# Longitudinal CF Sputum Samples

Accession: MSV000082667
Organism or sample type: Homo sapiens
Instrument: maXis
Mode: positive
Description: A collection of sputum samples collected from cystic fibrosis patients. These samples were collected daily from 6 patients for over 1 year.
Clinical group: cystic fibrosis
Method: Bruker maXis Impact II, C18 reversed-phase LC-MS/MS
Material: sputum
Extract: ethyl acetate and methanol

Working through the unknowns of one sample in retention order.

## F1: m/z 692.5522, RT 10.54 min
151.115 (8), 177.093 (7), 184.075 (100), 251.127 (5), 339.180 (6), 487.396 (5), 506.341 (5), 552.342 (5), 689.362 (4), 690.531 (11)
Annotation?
Likely the lipid LPC 30:0 (C38H78NO7P, [M+H]+). Estimated probability 0.73.
Peak assignments: 251.127 = C14H19O4+

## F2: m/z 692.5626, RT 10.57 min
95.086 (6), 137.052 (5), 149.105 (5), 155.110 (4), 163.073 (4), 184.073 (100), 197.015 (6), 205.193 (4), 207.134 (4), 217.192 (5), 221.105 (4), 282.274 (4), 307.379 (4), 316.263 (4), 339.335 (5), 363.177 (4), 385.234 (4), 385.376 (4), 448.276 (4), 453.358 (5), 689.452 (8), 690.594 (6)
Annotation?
Likely the lipid PC O-30:0 (C38H78NO7P, [M+H]+). This scan alone may not settle the call. Estimated probability 0.73.
Peak assignments: 385.234 = C17H38O7P+ | 316.263 = C21H34NO+ | 205.193 = C15H25+ | 95.086 = C7H11+

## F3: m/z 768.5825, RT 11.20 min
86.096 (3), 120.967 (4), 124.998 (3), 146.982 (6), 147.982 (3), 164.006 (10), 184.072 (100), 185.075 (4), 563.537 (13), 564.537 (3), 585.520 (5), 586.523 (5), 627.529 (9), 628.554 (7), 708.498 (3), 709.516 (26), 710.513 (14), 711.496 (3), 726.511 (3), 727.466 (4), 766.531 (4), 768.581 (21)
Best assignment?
Ion formula probably C44H83NO7P+. This scan alone may not settle the call. Estimated probability 0.68.
Peak assignments: 710.513 = C40H73NO7P+ (loss of C4H10) | 709.516 = C41H74O7P+ (loss of C3H9N) | 563.537 = C37H71O3+ | 120.967 = C2H2O4P+

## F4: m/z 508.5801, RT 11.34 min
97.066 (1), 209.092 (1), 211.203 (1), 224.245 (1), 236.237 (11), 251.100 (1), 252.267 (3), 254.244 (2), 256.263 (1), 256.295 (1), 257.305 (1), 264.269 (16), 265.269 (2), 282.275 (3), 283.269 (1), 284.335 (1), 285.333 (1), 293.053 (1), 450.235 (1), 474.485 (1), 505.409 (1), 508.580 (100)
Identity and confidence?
Ion formula probably C35H74N+.

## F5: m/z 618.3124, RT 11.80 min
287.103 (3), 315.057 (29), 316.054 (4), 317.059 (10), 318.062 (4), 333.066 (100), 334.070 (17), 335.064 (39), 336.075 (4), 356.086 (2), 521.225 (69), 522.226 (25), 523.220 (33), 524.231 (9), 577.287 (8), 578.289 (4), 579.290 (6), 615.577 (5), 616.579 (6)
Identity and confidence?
Ranked ion formulas (unconfirmed): C29H48NO13+ (89% of fragment height). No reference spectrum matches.

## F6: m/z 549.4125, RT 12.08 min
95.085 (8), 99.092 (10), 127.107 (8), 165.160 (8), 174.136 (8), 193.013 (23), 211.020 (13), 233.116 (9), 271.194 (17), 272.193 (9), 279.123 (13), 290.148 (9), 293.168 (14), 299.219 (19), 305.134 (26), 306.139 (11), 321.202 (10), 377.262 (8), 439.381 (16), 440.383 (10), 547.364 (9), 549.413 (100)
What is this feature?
Ion formula probably C31H58NaO6+. This scan alone may not settle the call.

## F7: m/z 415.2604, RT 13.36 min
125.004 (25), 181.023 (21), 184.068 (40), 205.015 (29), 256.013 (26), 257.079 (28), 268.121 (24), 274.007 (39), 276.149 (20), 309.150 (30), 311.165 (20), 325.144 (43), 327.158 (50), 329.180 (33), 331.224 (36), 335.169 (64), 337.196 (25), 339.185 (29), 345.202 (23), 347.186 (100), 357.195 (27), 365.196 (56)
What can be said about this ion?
Formula: undetermined. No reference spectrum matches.
